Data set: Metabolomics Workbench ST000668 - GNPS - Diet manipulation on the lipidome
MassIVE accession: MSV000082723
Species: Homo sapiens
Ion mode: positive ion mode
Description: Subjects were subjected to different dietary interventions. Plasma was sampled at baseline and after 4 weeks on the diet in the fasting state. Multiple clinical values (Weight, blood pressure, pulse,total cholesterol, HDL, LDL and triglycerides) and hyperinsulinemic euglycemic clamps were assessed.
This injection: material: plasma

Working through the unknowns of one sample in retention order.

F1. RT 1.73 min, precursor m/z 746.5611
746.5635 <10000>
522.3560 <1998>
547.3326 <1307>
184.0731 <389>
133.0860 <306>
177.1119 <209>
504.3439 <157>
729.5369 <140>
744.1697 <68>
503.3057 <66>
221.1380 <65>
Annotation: Tentative composition C37H80NO13+. This scan alone may not settle the call. Confidence 0.71.
Assigned peaks: 133.0860 C6H13O3+; 177.1119 C8H17O4+; 184.0731 C9H12O4+•; 547.3326 C24H51O13+; 729.5369 C37H77O13+; 746.5635 C37H80NO13+ precursor
Ranked candidates for C37H76O13 [M+NH4]+: CCCCCCCCCCCCCOCCOCCOCCOCCOCCOCCOCCOCCOCCOCCOCCOCCO: 26%; CC(C)CCCCCCCCCCOCCOCCOCCOCCOCCOCCOCCOCCOCCOCCOCCOCCO: 3%; something else: 71%

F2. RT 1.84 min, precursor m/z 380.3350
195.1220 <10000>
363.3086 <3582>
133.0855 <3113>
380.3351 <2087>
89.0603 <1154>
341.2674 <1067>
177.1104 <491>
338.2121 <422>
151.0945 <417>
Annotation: [M+NH4]+ of C20H42O5; probably 3,6,9,12-Tetraoxatetracosan-1-ol, CCCCCCCCCCCCOCCOCCOCCOCCO or a near isomer. Class: Organooxygen compounds. Confidence 0.79.
Assigned peaks: 195.1220 C8H19O5+; 363.3086 C20H43O5+; 380.3351 C20H46NO5+ precursor
Ranked candidates for C20H42O5 [M+NH4]+: 3,6,9,12-Tetraoxatetracosan-1-ol, CCCCCCCCCCCCOCCOCCOCCOCCO: 79%; 2-[2-[2-[2-(3-methylundecoxy)ethoxy]ethoxy]ethoxy]ethanol, CCCCCCCCC(C)CCOCCOCCOCCOCCO: 4%; something else: 17%

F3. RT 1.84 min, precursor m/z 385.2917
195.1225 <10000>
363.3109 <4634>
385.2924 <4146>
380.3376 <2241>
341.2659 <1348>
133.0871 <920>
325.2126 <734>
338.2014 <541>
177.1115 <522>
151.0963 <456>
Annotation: [M+Na]+ of C20H42O5; probably 3,6,9,12-Tetraoxatetracosan-1-ol, CCCCCCCCCCCCOCCOCCOCCOCCO or a near isomer. Class: Organooxygen compounds. Confidence 0.78.
Assigned peaks: 151.0963 C6H15O4+; 195.1225 C8H19O5+; 385.2924 C20H42NaO5+ precursor
Ranked candidates for C20H42O5 [M+Na]+: 3,6,9,12-Tetraoxatetracosan-1-ol, CCCCCCCCCCCCOCCOCCOCCOCCO: 78%; something else: 22%

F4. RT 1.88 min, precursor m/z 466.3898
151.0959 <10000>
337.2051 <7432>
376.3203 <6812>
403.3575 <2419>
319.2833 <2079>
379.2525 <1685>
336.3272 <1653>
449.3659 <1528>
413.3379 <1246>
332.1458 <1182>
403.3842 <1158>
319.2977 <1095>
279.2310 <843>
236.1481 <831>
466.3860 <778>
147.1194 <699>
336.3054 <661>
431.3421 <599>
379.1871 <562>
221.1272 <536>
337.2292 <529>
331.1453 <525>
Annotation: Tentative composition C28H52NO4+. This scan alone may not settle the call. Confidence 0.70.
Assigned peaks: 151.0959 C6H15O4+; 279.2310 C18H31O2+; 319.2833 C18H39O4+; 319.2977 C22H39O+; 336.3272 C22H42NO+; 376.3203 C24H42NO2+; 403.3575 C27H47O2+; 466.3860 C28H52NO4+ precursor

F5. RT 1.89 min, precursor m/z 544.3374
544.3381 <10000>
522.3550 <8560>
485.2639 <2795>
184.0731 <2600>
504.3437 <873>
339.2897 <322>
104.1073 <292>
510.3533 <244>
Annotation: Ion formula C26H52NNaO7P+; adduct and structure open.

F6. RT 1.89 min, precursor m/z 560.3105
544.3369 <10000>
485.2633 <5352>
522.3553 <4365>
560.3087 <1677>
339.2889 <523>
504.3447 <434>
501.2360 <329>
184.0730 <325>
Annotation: Ion formula C26H52KNO7P+; adduct and structure open. This ion alone may not settle the call. Some main peaks are unassigned, so the spectrum may be mixed.

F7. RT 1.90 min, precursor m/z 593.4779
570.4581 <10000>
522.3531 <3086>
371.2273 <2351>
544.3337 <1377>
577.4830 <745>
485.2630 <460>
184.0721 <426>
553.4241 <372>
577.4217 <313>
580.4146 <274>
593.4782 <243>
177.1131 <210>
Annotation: Tentative composition C36H65O6+. This scan alone may not settle the call. Some main peaks are unassigned, so the spectrum may be mixed.

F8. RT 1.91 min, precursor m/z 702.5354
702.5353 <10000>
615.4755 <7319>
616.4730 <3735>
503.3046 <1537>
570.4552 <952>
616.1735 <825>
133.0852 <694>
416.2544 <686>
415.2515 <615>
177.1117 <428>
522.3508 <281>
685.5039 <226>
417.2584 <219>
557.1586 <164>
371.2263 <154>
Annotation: Tentative composition C35H76NO12+. The call may need more than this one scan.

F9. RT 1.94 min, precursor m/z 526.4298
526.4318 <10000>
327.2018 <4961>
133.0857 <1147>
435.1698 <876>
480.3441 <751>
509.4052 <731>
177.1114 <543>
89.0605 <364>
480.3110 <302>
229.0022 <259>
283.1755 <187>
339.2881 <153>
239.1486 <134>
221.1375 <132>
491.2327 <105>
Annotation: Ion C27H60NO8+, likely [M+NH4]+ of C27H56O8; structure open. Class: Organooxygen compounds. Confidence 0.88.
Assigned peaks: 327.2018 C14H31O8+; 509.4052 C27H57O8+; 526.4318 C27H60NO8+ precursor

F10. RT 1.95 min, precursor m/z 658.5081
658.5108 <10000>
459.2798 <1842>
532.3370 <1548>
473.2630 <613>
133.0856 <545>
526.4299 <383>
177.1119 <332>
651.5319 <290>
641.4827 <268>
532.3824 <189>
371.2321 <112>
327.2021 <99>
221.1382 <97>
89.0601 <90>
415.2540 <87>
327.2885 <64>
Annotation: Tentative composition C33H72NO11+. This scan alone may not settle the call.

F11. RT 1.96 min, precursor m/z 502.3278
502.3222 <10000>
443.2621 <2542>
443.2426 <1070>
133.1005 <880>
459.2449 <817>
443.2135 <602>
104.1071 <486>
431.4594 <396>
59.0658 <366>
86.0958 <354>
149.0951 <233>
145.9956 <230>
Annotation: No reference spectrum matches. No confident formula. Small ions: 133.1005 C10H13+, 104.1071 C5H14NO+, 86.0958 C5H12N+. Commonly read as 104.1071 (choline), though other structures fit.

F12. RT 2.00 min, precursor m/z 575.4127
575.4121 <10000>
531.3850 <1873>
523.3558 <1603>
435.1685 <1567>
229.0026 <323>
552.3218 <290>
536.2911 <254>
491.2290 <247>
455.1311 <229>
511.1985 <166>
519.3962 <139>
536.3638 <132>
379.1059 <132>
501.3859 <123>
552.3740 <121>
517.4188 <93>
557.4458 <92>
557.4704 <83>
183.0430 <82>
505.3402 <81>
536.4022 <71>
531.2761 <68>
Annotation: Ion formula C29H60NaO9+; adduct and structure open. This ion alone may not settle the call.

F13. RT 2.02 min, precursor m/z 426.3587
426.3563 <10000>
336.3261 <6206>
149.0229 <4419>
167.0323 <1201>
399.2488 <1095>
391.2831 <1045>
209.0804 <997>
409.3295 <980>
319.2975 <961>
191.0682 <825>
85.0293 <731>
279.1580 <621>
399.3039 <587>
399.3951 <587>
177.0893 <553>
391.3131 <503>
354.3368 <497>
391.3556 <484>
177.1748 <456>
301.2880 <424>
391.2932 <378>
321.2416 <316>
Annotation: Tentative composition C25H48NO4+.

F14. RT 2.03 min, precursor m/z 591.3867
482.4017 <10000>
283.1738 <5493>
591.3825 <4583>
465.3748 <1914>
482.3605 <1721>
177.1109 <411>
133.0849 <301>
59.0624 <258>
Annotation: Tentative composition C29H60KO9+. This ion alone may not settle the call.

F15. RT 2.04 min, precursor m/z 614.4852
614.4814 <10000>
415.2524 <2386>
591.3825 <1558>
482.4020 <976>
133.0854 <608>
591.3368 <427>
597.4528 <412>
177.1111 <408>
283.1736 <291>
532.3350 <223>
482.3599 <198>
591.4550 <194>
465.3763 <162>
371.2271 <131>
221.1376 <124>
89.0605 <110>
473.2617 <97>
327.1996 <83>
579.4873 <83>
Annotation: Tentatively CCCCCCCCCCCCCOCCOCCOCCOCCOCCOCCOCCOCCOCCO or a related isomer (C31H64O10, [M+NH4]+). Confidence 0.50.
Assigned peaks: 89.0605 C4H9O2+; 133.0854 C6H13O3+; 177.1111 C8H17O4+; 221.1376 C10H21O5+; 283.1736 C12H27O7+; 371.2271 C16H35O9+; 415.2524 C18H39O10+; 465.3763 C25H53O7+; 597.4528 C31H65O10+; 614.4814 C31H68NO10+ precursor
Ranked candidates for C31H64O10 [M+NH4]+: CCCCCCCCCCCCCOCCOCCOCCOCCOCCOCCOCCOCCOCCO: 34%; CC(C)CCCCCCCCCCOCCOCCOCCOCCOCCOCCOCCOCCOCCO: 10%; something else: 56%

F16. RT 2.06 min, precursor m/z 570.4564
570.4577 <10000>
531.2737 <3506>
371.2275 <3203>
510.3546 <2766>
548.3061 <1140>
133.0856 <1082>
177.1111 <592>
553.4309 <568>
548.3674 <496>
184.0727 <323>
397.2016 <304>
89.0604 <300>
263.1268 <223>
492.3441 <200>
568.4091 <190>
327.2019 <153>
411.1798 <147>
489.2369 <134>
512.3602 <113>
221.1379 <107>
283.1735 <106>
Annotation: Ion C29H64NO9+, likely [M+NH4]+ of C29H60O9; structure open.

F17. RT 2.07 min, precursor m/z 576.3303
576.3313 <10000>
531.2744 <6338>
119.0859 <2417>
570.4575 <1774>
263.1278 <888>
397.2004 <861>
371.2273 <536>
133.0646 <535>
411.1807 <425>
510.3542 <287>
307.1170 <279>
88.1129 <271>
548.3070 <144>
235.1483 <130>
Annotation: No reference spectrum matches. Tentative formulas, best first: C35H46NO6+ (78% of fragment height). Losses from the precursor: C2H7N to 531.2744. Small ions: 119.0859 C9H11+.

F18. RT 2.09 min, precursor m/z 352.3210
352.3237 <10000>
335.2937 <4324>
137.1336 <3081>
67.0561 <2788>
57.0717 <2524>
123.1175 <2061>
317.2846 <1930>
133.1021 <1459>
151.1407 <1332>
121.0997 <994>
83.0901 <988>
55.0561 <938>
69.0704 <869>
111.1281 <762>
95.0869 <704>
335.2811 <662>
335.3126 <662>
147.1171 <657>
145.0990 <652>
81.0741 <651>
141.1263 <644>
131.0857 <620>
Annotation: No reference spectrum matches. No confident formula. Losses from the precursor: NH3 to 335.2937, H2O + NH3 to 317.2846. Small ions: 147.1171 C11H15+, 133.1021 C10H13+, 131.0857 C10H11+, 123.1175 C9H15+, 69.0704 C5H9+.

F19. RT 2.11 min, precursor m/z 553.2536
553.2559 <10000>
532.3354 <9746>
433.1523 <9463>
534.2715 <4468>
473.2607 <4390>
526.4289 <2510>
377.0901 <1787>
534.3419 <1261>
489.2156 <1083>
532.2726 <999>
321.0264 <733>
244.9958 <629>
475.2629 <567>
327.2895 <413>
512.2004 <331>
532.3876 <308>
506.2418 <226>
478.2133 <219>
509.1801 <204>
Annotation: Tentative composition C33H38NaO6+. This ion alone may not settle the call. Some main peaks are unassigned, so the spectrum may be mixed.

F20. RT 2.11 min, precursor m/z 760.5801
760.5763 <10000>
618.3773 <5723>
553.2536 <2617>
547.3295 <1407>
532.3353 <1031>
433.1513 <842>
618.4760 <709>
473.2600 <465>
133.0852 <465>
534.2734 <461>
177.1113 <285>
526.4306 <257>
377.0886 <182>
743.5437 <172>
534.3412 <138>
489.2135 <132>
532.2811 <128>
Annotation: Tentative composition C38H82NO13+.

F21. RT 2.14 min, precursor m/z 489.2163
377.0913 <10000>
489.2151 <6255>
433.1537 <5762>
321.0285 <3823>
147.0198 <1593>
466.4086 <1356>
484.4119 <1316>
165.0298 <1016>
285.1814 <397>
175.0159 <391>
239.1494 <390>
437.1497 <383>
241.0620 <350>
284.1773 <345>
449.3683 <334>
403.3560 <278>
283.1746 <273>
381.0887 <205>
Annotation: Tentative composition C23H39O7P2+. This ion alone may not settle the call. Confidence 0.77.
Assigned peaks: 147.0198 C5H8O3P+; 165.0298 C5H10O4P+; 321.0285 C11H15O7P2+; 377.0913 C15H23O7P2+; 433.1537 C19H31O7P2+; 489.2151 C23H39O7P2+ precursor

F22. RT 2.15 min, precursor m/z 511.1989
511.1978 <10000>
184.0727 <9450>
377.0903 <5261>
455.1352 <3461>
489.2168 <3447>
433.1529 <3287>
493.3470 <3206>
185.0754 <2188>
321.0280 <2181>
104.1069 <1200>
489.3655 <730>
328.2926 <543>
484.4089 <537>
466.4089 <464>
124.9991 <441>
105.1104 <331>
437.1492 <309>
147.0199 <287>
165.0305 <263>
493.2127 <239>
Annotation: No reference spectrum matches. No confident formula. Losses from the precursor: C4H8 to 455.1352, C6H6 to 433.1529. Small ions: 104.1069 C5H14NO+.
